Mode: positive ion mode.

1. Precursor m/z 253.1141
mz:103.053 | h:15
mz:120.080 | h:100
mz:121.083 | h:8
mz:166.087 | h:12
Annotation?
Tentatively Ser-phe, NC(CO)C(=O)NC(Cc1ccccc1)C(=O)O or a related isomer (C12H16N2O4, [M+H]+). (p = 0.67). It comes off at 116 s.
Structure candidates for C12H16N2O4 [M+H]+, most likely first: 0.67 Ser-phe, NC(CO)C(=O)NC(Cc1ccccc1)C(=O)O; 0.33 something else
Peak formulas, by exact mass: m/z 103.053 C8H7+; m/z 120.080 C8H10N+; m/z 166.087 C9H12NO2+ (loss of C3H5NO2)

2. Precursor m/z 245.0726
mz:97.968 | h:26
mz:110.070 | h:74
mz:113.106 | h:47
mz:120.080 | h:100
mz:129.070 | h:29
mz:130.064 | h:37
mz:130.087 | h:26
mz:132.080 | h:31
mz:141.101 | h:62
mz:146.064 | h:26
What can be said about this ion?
Ranked ion formulas (unconfirmed): C13H13N2OS+ (score 0.67, explains 62%). If right, neutral C13H12N2OS, [M+H]+. Under C13H13N2OS+: fragment formulas: 132.080 C9H10N+, 130.064 C9H8N+, 129.070 C10H9+, 120.080 C8H10N+, 97.968 C3NOS+. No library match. It comes off at 132 s.

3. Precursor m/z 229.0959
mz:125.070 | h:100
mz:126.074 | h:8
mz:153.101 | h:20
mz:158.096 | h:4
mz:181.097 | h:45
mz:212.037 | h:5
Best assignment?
Tentatively cyclo(methionylpropyl), CSCCC1NC(=O)C2CCCN2C1=O or a related isomer (C10H16N2O2S, [M+H]+). (p = 0.56). It comes off at 197 s.
Structure candidates for C10H16N2O2S [M+H]+, most likely first: 0.56 cyclo(methionylpropyl), CSCCC1NC(=O)C2CCCN2C1=O; 0.44 something else
Peak formulas, by exact mass: m/z 125.070 C6H9N2O+; m/z 153.101 C8H13N2O+ (loss of C2H4OS); m/z 181.097 C9H13N2O2+ (loss of CH4S)

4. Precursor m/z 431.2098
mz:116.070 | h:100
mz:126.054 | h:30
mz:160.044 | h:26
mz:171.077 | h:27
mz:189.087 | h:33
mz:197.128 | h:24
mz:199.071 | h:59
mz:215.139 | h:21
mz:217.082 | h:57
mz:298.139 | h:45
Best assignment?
Ion C18H31N4O8+, likely [M+H]+ of C18H30N4O8; structure open. (p = 0.85). It comes off at 131 s.
Peak formulas, by exact mass: m/z 116.070 C5H10NO2+; m/z 126.054 C6H8NO2+; m/z 171.077 C7H11N2O3+; m/z 189.087 C7H13N2O4+; m/z 197.128 C10H17N2O2+; m/z 199.071 C8H11N2O4+; m/z 215.139 C10H19N2O3+; m/z 217.082 C8H13N2O5+; m/z 298.139 C13H20N3O5+

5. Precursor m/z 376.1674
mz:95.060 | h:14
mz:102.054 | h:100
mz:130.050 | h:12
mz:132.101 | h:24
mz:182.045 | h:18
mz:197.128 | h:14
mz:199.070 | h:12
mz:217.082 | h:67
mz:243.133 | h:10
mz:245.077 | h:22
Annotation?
Ion C15H26N3O8+, likely [M+H]+ of C15H25N3O8; structure open. (p = 0.97). It comes off at 111 s.
Structure candidates for C15H25N3O8 [M+H]+, most likely first: 0.07 Asp-Glu-Ile, CCC(C)C(NC(=O)C(CCC(=O)O)NC(=O)C(N)CC(=O)O)C(=O)O; 0.06 Asp-Glu-Leu, CC(C)CC(NC(=O)C(CCC(=O)O)NC(=O)C(N)CC(=O)O)C(=O)O; 0.87 something else
Peak formulas, by exact mass: m/z 95.060 C5H7N2+; m/z 102.054 C4H8NO2+; m/z 130.050 C5H8NO3+; m/z 132.101 C6H14NO2+; m/z 182.045 C8H8NO4+; m/z 197.128 C10H17N2O2+; m/z 199.070 C8H11N2O4+; m/z 217.082 C8H13N2O5+; m/z 243.133 C11H19N2O4+

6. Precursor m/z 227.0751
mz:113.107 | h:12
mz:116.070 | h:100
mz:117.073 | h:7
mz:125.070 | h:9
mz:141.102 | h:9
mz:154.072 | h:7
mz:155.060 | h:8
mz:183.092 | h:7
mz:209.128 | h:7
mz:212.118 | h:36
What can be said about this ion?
Tentatively Tryptophan, NC(Cc1c[nH]c2ccccc12)C(=O)O (C11H12N2O2, [M+Na]+). Likely class: Indoles and derivatives. Another ion of the same compound would help confirm this. (p = 0.64). It comes off at 98 s.
Peak formulas, by exact mass: m/z 116.070 C5H10NO2+; m/z 155.060 C10H7N2+ (loss of CH5NaO2)

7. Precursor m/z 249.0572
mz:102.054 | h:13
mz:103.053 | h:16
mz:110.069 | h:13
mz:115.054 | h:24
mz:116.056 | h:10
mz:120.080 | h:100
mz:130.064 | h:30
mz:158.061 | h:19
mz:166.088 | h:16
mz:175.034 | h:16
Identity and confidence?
Low-mass fragments fit 102.054 C4H8NO2+. Formula: undetermined. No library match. It comes off at 99 s.

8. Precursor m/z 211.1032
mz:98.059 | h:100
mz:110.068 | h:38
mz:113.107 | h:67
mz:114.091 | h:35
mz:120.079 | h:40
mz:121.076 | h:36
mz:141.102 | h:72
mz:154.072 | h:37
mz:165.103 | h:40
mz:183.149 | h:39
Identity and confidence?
Low-mass fragments fit 113.107 C6H13N2+. Formula: undetermined. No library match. It comes off at 122 s.

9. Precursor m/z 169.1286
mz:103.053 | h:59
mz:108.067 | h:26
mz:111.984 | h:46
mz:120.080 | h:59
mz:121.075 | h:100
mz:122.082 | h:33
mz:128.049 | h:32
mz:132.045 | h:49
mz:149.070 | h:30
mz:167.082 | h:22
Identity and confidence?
Formula: undetermined. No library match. It comes off at 140 s.

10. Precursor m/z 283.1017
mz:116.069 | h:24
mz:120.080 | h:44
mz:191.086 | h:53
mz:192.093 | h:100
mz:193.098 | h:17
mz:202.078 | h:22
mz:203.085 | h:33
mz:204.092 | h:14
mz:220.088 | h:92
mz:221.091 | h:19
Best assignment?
Ion formula C14H16N2NaO3+; adduct and structure open. Another ion of the same compound would help confirm this. It comes off at 139 s.

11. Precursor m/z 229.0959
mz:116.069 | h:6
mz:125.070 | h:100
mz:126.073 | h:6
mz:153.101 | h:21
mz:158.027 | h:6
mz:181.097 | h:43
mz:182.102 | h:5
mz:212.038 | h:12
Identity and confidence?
Ranked ion formulas (unconfirmed): C13H13N2O2+ (score 0.81, explains 62%). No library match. It comes off at 163 s.

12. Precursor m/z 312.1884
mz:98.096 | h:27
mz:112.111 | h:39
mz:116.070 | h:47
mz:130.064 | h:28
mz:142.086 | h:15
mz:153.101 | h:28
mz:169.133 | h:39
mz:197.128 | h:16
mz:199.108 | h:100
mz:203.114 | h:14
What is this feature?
Low-mass fragments fit 116.070 C5H10NO2+, 112.111 C7H14N+, 98.096 C6H12N+. Ranked ion formulas (unconfirmed): C15H26N3O4+ (score 0.13, explains 96%). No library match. It comes off at 136 s.

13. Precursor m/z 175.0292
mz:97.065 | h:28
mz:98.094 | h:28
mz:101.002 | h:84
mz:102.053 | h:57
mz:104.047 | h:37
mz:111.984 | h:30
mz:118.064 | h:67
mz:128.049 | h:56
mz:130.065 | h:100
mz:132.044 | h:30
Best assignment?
Low-mass fragments fit 102.053 C4H8NO2+. Formula: undetermined. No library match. It comes off at 106 s.

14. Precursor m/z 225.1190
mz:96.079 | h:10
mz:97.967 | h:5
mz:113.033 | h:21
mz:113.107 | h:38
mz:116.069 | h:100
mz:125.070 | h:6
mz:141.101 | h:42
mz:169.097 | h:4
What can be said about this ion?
Ion formula probably C11H17N2O3+. This scan alone may not settle the call. (p = 0.68). It comes off at 122 s.
Peak formulas, by exact mass: m/z 96.079 C6H10N+; m/z 113.033 C4H5N2O2+; m/z 113.107 C6H13N2+; m/z 116.069 C5H10NO2+; m/z 125.070 C6H9N2O+; m/z 141.101 C7H13N2O+ (loss of C4H4O2); m/z 169.097 C8H13N2O2+ (loss of C3H4O)

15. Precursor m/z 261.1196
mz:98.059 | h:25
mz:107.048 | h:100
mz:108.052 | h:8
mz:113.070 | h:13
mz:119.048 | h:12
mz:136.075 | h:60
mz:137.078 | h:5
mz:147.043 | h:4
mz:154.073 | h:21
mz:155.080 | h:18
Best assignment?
[M+H]+ of C14H16N2O3; probably cyclo(tyrosyl-prolyl), O=C1NC(Cc2ccc(O)cc2)C(=O)N2CCCC12 or a near isomer. Likely class: Carboxylic acids and derivatives. (p = 0.87). It comes off at 113 s.
Structure candidates for C14H16N2O3 [M+H]+, most likely first: 0.87 cyclo(tyrosyl-prolyl), O=C1NC(Cc2ccc(O)cc2)C(=O)N2CCCC12; 0.04 O=C1NC2CCCN(C2=O)C1Cc1ccc(O)cc1; 0.09 something else
Peak formulas, by exact mass: m/z 98.059 C5H8NO+; m/z 107.048 C7H7O+; m/z 113.070 C5H9N2O+; m/z 119.048 C8H7O+; m/z 136.075 C8H10NO+; m/z 147.043 C9H7O2+; m/z 155.080 C7H11N2O2+

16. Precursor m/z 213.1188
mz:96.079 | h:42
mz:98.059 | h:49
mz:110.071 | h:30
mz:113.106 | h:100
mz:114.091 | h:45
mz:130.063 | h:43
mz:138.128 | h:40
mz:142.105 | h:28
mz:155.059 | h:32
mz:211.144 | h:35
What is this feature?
Low-mass fragments fit 138.128 C9H16N+, 113.106 C6H13N2+. Formula: undetermined. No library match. It comes off at 106 s.

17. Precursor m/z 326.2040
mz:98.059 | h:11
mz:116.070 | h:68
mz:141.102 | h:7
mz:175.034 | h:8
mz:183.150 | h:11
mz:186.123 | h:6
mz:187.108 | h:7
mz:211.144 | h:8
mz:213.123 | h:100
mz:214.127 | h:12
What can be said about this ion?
Tentatively Ile-Pro-Pro, CCC(C)C(N)C(=O)N1CCCC1C(=O)N1CCCC1C(=O)O or a related isomer (C16H27N3O4, [M+H]+). Likely class: Polypeptides. (p = 0.52). It comes off at 98 s.
Structure candidates for C16H27N3O4 [M+H]+, most likely first: 0.38 Ile-Pro-Pro, CCC(C)C(N)C(=O)N1CCCC1C(=O)N1CCCC1C(=O)O; 0.30 Leu-Pro-Pro, CC(C)CC(N)C(=O)N1CCCC1C(=O)N1CCCC1C(=O)O; 0.32 something else
Peak formulas, by exact mass: m/z 98.059 C5H8NO+; m/z 116.070 C5H10NO2+; m/z 141.102 C7H13N2O+; m/z 183.150 C10H19N2O+; m/z 186.123 C8H16N3O2+; m/z 187.108 C8H15N2O3+; m/z 211.144 C11H19N2O2+; m/z 213.123 C10H17N2O3+

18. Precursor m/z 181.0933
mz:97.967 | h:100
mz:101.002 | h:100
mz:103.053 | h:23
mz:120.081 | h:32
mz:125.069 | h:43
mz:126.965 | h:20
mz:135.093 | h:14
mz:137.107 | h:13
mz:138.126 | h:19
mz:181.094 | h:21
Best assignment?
Formula: undetermined. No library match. It comes off at 165 s.

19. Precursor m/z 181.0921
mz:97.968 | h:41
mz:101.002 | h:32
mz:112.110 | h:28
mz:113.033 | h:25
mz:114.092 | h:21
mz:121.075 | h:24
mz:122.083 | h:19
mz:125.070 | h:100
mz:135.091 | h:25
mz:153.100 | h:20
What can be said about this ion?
Low-mass fragments fit 112.110 C7H14N+. Formula: undetermined. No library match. It comes off at 198 s.

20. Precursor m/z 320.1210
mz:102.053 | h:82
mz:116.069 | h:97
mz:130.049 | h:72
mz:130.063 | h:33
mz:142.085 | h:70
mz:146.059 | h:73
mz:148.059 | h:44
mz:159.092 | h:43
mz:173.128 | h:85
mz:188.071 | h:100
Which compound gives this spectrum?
Ion formula probably C15H18N3O5+. (p = 0.56). It comes off at 204 s.
Peak formulas, by exact mass: m/z 102.053 C4H8NO2+; m/z 116.069 C5H10NO2+; m/z 130.049 C5H8NO3+; m/z 130.063 C9H8N+; m/z 142.085 C7H12NO2+; m/z 146.059 C9H8NO+; m/z 148.059 C5H10NO4+; m/z 159.092 C10H11N2+; m/z 188.071 C11H10NO2+

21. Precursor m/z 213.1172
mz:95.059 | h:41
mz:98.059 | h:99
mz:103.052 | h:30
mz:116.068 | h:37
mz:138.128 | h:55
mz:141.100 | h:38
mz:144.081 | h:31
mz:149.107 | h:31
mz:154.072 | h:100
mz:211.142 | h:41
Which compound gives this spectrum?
Low-mass fragments fit 138.128 C9H16N+. Formula: undetermined. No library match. It comes off at 191 s.

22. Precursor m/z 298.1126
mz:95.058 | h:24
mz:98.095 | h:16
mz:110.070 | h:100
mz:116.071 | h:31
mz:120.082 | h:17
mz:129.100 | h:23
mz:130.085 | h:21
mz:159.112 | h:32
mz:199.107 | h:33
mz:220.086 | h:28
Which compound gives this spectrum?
Low-mass fragments fit 116.071 C5H10NO2+, 98.095 C6H12N+. Formula: undetermined. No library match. It comes off at 105 s.

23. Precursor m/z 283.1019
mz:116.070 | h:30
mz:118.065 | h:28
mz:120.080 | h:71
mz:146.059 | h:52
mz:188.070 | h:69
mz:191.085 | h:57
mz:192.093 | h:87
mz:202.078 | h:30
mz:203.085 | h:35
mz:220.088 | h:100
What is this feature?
Ion formula C14H16N2NaO3+; adduct and structure open. Another ion of the same compound would help confirm this. It comes off at 102 s.

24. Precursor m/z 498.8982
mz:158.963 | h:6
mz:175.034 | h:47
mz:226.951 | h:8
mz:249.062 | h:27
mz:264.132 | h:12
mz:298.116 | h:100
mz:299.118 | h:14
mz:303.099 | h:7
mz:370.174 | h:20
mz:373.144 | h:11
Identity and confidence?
Likely inorganic or metal-containing ion. This scan alone may not settle the call. (p = 0.77). It comes off at 95 s.

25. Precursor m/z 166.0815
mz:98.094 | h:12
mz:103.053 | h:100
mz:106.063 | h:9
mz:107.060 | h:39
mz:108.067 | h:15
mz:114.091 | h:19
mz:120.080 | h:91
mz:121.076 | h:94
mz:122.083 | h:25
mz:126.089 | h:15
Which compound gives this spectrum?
Low-mass fragments fit 98.094 C6H12N+. Formula: undetermined. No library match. It comes off at 120 s.

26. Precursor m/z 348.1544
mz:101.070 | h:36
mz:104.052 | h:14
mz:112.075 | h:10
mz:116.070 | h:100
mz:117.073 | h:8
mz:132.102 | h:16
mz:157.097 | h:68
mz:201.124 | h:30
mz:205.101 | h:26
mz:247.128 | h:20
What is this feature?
Ion C14H26N3O5S+, likely [M+H]+ of C14H25N3O5S; structure open. (p = 0.79). It comes off at 203 s.
Structure candidates for C14H25N3O5S [M+H]+, most likely first: 0.24 Thr-Met-Pro, CSCCC(NC(=O)C(N)C(C)O)C(=O)N1CCCC1C(=O)O; 0.76 something else
Peak formulas, by exact mass: m/z 101.070 C4H9N2O+; m/z 104.052 C4H10NS+; m/z 112.075 C6H10NO+; m/z 116.070 C5H10NO2+; m/z 132.102 C6H14NO2+; m/z 157.097 C7H13N2O2+; m/z 201.124 C9H17N2O3+; m/z 247.128 C10H19N2O5+

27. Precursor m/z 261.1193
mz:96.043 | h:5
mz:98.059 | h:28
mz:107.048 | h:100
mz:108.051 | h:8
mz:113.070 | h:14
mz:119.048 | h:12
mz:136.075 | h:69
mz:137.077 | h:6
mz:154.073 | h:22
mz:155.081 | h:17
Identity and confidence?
[M+H]+ of C14H16N2O3; probably cyclo(tyrosyl-prolyl), O=C1NC(Cc2ccc(O)cc2)C(=O)N2CCCC12 or a near isomer. Likely class: Carboxylic acids and derivatives. (p = 0.87). It comes off at 143 s.
Structure candidates for C14H16N2O3 [M+H]+, most likely first: 0.87 cyclo(tyrosyl-prolyl), O=C1NC(Cc2ccc(O)cc2)C(=O)N2CCCC12; 0.04 O=C1NC2CCCN(C2=O)C1Cc1ccc(O)cc1; 0.09 something else
Peak formulas, by exact mass: m/z 96.043 C5H6NO+; m/z 98.059 C5H8NO+; m/z 107.048 C7H7O+; m/z 113.070 C5H9N2O+; m/z 119.048 C8H7O+; m/z 136.075 C8H10NO+; m/z 155.081 C7H11N2O2+

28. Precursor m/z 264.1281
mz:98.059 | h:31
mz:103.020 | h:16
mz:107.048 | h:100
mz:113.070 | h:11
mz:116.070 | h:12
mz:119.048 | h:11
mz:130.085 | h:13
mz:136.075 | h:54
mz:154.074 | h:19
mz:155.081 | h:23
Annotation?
Low-mass fragments fit 116.070 C5H10NO2+. Formula: undetermined. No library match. It comes off at 100 s.

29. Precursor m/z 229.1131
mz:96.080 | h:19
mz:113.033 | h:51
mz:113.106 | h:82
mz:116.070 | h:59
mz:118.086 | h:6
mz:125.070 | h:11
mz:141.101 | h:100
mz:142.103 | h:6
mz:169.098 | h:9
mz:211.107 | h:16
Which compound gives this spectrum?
Low-mass fragments fit 118.086 C5H12NO2+, 116.070 C5H10NO2+, 113.106 C6H13N2+. Formula: undetermined. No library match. It comes off at 133 s.

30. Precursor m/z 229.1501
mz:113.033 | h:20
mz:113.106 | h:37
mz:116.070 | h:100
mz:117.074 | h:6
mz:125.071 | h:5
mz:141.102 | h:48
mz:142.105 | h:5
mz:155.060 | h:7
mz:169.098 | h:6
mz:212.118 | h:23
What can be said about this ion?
Formula: undetermined. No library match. It comes off at 105 s.

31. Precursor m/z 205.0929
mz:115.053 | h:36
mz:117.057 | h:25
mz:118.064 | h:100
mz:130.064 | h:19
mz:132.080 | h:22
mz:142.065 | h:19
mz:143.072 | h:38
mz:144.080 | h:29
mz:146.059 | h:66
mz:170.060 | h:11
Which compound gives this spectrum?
[M+H]+ of C11H12N2O2, probably Tryptophan, NC(Cc1c[nH]c2ccccc12)C(=O)O. Likely class: Indoles and derivatives. (p = 0.72). It comes off at 97 s.
Structure candidates for C11H12N2O2 [M+H]+, most likely first: 0.72 Tryptophan, NC(Cc1c[nH]c2ccccc12)C(=O)O; 0.28 something else
Peak formulas, by exact mass: m/z 115.053 C9H7+ (loss of C2H6N2O2); m/z 118.064 C8H8N+ (loss of C3H5NO2); m/z 130.064 C9H8N+ indolylmethyl (quinolinium); m/z 132.080 C9H10N+ (loss of C2H3NO2); m/z 142.065 C10H8N+ (loss of CH5NO2); m/z 144.080 C10H10N+ (loss of CH3NO2); m/z 146.059 C9H8NO+ (loss of C2H5NO); m/z 170.060 C11H8NO+ (loss of H2O + NH3)

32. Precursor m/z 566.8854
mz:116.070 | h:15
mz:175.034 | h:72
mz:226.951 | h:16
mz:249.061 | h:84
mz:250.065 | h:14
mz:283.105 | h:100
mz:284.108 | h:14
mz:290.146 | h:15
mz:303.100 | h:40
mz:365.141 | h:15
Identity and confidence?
Likely inorganic or metal-containing ion. This scan alone may not settle the call. (p = 0.64). It comes off at 95 s.

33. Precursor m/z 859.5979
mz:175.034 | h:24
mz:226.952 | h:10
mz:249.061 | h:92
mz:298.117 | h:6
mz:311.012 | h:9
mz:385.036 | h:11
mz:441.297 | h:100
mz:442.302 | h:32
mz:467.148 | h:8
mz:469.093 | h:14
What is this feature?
Ion formula C52H84NaO8+; adduct and structure open. This scan alone may not settle the call. (p = 0.93). It comes off at 94 s.
Peak formulas, by exact mass: m/z 175.034 C8H8NaO3+; m/z 249.061 C9H13O8+

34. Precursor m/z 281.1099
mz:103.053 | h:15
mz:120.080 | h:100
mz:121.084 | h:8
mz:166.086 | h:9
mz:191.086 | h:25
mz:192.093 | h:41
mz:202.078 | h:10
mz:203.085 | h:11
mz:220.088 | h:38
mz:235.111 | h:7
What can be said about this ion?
Ion formula probably C13H17N2O5+. This scan alone may not settle the call. Much of the strong signal is not assigned to this ion. It comes off at 119 s.

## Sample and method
Species: Photorhabdus or Xenorhabdus
Mass spectrometer: impact
Study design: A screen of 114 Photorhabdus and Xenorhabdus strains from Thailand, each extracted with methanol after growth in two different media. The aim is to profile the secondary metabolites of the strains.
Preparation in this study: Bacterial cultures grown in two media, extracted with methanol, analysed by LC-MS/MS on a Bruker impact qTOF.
Method: Bruker impact qTOF LC-MS/MS
Extract: methanol
Material: bacterial culture extract
Data set: PhotoXeno Thai screen
